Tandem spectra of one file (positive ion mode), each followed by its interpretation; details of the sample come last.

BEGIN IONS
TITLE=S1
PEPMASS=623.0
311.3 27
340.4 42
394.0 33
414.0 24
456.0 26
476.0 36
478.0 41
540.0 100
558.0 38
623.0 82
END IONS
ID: Reads as inorganic or metal-containing ion. tR 491 s.

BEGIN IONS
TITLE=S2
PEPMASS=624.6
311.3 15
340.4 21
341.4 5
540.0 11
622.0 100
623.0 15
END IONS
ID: Ion formula probably C40H82NO3+. tR 635 s.

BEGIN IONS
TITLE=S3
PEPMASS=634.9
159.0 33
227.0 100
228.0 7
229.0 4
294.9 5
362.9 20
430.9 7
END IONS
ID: Reads as inorganic or metal-containing ion. tR 647 s.

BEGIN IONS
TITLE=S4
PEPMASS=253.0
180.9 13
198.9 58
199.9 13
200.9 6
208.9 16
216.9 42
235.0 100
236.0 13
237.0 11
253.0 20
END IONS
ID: Reads as inorganic or metal-containing ion. tR 712 s.

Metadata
Instrument: micrOTOF-Q II
Sample: material: amphotericin B; run type: standard
Title: FiveStrainsEndophActinobLychnop AmpBStd
Tags: Endophytic actinobacteria, Lychnophora ericoides
MassIVE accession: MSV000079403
